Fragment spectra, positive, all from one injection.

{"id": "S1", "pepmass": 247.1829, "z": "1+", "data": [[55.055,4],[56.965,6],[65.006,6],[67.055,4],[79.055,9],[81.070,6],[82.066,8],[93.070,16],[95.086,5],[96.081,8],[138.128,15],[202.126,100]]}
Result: Neutral losses: C2H7N to 202.126. Low-mass fragments fit 96.081 C6H10N+, 82.066 C5H8N+, 81.070 C6H9+, 79.055 C6H7+. Ranked ion formulas (unconfirmed): C12H27N2OS+ (score 0.48, explains 84%). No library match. RT = 352 s

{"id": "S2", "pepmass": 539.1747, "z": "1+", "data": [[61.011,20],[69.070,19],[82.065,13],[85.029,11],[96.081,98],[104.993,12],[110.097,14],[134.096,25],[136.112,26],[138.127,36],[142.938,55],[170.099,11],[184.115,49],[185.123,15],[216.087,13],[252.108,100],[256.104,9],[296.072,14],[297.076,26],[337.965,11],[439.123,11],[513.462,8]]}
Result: Low-mass fragments fit 136.112 C9H14N+, 134.096 C9H12N+, 110.097 C7H12N+, 96.081 C6H10N+, 85.029 C4H5O2+, 82.065 C5H8N+, 69.070 C5H9+. No formula scored well. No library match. RT = 354 s

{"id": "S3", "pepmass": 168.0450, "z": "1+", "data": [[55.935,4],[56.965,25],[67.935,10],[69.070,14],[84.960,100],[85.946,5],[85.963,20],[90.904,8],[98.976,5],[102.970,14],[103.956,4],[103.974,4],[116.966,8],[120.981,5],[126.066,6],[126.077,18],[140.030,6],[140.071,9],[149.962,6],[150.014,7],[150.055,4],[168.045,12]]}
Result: Best ion formula, uncertain: C6H11NNaOS+. Confidence 0.67. RT = 184 s.
Candidates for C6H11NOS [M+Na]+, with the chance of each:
- 5-methylsulfinylpentyl nitrile, C[S+]([O-])CCCCC#N 0.42
- none of these 0.58
Assigned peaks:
- m/z 69.070 C5H9+ (CH2NNaOS lost)
- m/z 168.045 precursor

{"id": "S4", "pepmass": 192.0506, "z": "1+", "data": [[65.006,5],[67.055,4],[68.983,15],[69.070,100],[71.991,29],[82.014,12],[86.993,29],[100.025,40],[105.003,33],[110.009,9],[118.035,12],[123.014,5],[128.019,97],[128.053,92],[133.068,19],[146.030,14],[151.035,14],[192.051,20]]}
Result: Likely formula C7H13NOS2 ([M+H]+, ion C7H14NOS2+). RT = 523 s

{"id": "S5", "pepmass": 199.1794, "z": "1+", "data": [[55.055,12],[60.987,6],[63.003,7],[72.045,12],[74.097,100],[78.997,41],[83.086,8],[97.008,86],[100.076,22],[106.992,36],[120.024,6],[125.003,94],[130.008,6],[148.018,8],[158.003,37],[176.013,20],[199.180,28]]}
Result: Likely formula C11H22N2O ([M+H]+, ion C11H23N2O+). Some main peaks are unassigned, so the spectrum may be mixed. RT = 574 s

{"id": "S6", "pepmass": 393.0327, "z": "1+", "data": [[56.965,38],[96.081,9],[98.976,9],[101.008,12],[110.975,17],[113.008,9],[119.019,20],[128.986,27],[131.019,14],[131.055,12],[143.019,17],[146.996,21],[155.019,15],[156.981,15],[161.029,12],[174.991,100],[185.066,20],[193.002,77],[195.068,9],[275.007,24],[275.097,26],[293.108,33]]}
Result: Low-mass fragments fit 96.081 C6H10N+. No formula scored well. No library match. RT = 255 s

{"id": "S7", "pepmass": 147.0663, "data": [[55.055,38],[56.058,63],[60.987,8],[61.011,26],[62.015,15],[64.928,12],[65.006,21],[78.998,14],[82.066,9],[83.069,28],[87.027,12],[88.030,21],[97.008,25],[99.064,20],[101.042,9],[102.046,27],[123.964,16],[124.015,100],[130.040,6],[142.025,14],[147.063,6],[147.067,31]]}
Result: Composition C6H12NOS+; not identified further. The selected precursor is its M+1 isotope peak. RT = 270 s

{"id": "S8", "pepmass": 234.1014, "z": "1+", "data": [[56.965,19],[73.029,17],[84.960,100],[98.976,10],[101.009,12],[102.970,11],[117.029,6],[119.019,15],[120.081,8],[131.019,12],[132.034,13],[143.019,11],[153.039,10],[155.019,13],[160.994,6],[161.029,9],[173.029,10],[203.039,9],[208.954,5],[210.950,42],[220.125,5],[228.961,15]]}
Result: Low-mass fragments fit 73.029 C3H5O2+. No formula scored well. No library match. RT = 284 s

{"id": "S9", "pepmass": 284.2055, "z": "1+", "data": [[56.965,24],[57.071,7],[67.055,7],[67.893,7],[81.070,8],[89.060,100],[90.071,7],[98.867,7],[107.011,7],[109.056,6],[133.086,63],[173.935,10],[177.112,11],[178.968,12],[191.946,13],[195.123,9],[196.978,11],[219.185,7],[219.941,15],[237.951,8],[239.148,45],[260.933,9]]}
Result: Best ion formula, uncertain: C12H30NO6+. The call may need more than this one scan. Confidence 0.56. RT = 309 s.
Candidates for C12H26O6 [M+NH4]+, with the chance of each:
- 3,6,9,12,15-Pentaoxaheptadecan-1-ol, CCOCCOCCOCCOCCOCCO 0.32
- none of these 0.68
Assigned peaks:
- m/z 57.071 C4H9+
- m/z 67.055 C5H7+
- m/z 81.070 C6H9+
- m/z 89.060 C4H9O2+
- m/z 133.086 C6H13O3+
- m/z 195.123 C8H19O5+ (C4H11NO lost)

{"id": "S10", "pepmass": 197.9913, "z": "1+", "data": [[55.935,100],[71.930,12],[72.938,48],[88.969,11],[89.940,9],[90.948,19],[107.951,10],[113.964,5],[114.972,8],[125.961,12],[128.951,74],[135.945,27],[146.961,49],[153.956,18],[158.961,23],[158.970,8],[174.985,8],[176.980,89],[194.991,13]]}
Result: Reads as inorganic or metal-containing ion. Confidence 0.80. RT = 312 s

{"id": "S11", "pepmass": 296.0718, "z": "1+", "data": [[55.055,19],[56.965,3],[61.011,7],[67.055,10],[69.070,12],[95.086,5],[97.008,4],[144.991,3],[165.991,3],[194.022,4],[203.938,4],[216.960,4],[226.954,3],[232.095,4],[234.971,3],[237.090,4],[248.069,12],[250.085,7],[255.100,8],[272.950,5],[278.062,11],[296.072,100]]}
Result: Neutral losses: H2O to 278.062, CH4S to 248.069. Low-mass fragments fit 95.086 C7H11+, 69.070 C5H9+, 67.055 C5H7+, 55.055 C4H7+. Ranked ion formulas (unconfirmed): C10H19NO5PS+ (score 0.34, explains 67%). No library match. RT = 355 s

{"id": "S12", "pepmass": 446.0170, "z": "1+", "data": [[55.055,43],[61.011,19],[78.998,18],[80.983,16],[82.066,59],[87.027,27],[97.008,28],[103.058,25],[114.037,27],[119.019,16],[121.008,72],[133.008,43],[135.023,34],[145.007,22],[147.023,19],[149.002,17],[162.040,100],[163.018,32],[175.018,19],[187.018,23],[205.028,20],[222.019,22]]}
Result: Low-mass fragments fit 82.066 C5H8N+, 55.055 C4H7+. No formula scored well. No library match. RT = 344 s

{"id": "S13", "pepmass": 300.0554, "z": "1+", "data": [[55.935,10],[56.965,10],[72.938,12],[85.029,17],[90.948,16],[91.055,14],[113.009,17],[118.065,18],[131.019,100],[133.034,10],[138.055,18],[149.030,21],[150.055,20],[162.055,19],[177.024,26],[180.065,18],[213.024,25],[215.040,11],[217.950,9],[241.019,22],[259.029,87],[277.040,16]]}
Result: Low-mass fragments fit 138.055 C7H8NO2+, 118.065 C8H8N+, 91.055 C7H7+, 85.029 C4H5O2+. No formula scored well. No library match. RT = 256 s

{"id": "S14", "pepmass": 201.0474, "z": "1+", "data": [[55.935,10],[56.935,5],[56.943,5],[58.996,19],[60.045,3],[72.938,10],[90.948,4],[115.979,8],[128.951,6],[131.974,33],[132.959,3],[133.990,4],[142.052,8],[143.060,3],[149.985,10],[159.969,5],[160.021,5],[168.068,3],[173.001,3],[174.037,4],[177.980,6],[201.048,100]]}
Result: Likely formula C11H8N2S ([M+H]+, ion C11H9N2S+). RT = 625 s

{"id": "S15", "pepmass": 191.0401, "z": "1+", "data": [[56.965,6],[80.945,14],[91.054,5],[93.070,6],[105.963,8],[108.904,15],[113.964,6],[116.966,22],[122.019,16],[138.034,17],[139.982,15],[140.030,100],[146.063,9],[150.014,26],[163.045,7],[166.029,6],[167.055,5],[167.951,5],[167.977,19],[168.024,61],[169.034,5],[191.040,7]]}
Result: No formula scored well. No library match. RT = 540 s

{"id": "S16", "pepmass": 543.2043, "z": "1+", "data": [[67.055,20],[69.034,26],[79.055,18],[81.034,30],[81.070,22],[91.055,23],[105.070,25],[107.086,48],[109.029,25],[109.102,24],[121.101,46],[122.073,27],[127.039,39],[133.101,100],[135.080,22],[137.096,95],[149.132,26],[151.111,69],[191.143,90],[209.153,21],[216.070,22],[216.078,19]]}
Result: Likely formula C25H34O13 ([M+H]+, ion C25H35O13+). Confidence 0.86. RT = 527 s.
Candidates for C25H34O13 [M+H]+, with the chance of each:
- CC1=CC(=O)CC(C)(C)C1C=CC(C)OC1OC(COC(=O)CC(=O)O)C(O)C(OC(=O)CC(=O)O)C1O (in silico) 0.11
- none of these 0.89
Assigned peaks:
- m/z 67.055 C5H7+
- m/z 69.034 C4H5O+
- m/z 79.055 C6H7+
- m/z 81.034 C5H5O+
- m/z 81.070 C6H9+
- m/z 91.055 C7H7+
- m/z 105.070 C8H9+
- m/z 107.086 C8H11+
- m/z 109.029 C6H5O2+
- m/z 109.102 C8H13+
- m/z 121.101 C9H13+
- m/z 122.073 C8H10O+•
- m/z 127.039 C6H7O3+
- m/z 133.101 C10H13+
- m/z 135.080 C9H11O+
- m/z 137.096 C9H13O+
- m/z 149.132 C11H17+
- m/z 151.111 C10H15O+
- m/z 191.143 C13H19O+
- m/z 209.153 C13H21O2+
- m/z 216.078 C13H12O3+•

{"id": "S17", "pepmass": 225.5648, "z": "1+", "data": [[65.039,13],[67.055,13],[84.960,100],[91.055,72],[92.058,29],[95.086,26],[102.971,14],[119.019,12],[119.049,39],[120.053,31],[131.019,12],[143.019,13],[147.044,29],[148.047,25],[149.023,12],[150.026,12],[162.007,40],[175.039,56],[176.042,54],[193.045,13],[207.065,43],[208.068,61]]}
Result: No formula scored well. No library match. RT = 375 s

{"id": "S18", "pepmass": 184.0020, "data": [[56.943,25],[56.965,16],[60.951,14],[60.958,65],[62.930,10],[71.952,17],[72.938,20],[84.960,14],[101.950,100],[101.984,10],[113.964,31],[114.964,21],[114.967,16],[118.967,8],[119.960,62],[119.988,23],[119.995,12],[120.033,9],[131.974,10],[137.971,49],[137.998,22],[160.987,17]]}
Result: Reads as inorganic or metal-containing ion. Confidence 0.80. RT = 562 s

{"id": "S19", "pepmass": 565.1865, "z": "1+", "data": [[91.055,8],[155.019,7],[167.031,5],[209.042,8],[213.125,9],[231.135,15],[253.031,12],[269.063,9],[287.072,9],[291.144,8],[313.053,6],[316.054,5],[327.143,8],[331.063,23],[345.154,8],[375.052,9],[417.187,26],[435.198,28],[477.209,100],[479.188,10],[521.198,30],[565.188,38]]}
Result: Likely formula C25H34O13 ([M+Na]+, ion C25H34NaO13+). RT = 529 s

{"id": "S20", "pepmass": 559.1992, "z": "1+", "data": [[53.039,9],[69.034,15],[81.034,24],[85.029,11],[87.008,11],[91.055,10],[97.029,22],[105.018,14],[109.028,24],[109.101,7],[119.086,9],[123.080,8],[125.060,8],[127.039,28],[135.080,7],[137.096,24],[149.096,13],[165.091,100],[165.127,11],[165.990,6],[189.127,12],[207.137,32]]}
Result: Likely formula C25H34O14 ([M+H]+, ion C25H35O14+). Confidence 0.85. RT = 536 s.
Assigned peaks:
- m/z 53.039 C4H5+
- m/z 69.034 C4H5O+
- m/z 81.034 C5H5O+
- m/z 85.029 C4H5O2+
- m/z 87.008 C3H3O3+
- m/z 91.055 C7H7+
- m/z 97.029 C5H5O2+
- m/z 105.018 C3H5O4+
- m/z 109.028 C6H5O2+
- m/z 109.101 C8H13+
- m/z 119.086 C9H11+
- m/z 123.080 C8H11O+
- m/z 125.060 C7H9O2+
- m/z 127.039 C6H7O3+
- m/z 135.080 C9H11O+
- m/z 137.096 C9H13O+
- m/z 149.096 C10H13O+
- m/z 165.091 C10H13O2+
- m/z 165.127 C11H17O+
- m/z 189.127 C13H17O+
- m/z 207.137 C13H19O2+

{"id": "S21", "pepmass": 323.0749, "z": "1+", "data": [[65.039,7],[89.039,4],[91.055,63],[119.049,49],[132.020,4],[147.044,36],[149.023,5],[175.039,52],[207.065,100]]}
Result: Likely formula C15H14O8 ([M+H]+, ion C15H15O8+). Confidence 0.84. RT = 451 s.
Assigned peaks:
- m/z 65.039 C5H5+
- m/z 89.039 C7H5+
- m/z 91.055 C7H7+
- m/z 119.049 C8H7O+
- m/z 147.044 C9H7O2+
- m/z 149.023 C8H5O3+
- m/z 175.039 C10H7O3+
- m/z 207.065 C11H11O4+

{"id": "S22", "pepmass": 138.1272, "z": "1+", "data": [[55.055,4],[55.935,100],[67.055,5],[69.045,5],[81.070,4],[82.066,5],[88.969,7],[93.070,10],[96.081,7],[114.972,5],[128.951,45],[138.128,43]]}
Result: Composition C9H16N+; not identified further. May be an in-source fragment. Some main peaks are unassigned, so the spectrum may be mixed. RT = 509 s

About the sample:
Organism or sample type: Arabidopsis thaliana
MS platform: Q Exactive
Treatment: wounding
Genotype: wild type (Col)
Setting: ambient light
Material: leaves
Time: 1 h after wounding
Method: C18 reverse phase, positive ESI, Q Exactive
Extract: methanol-water (1:1)
Data set: Athaliana WT mutant 0-6h positive mode
Repository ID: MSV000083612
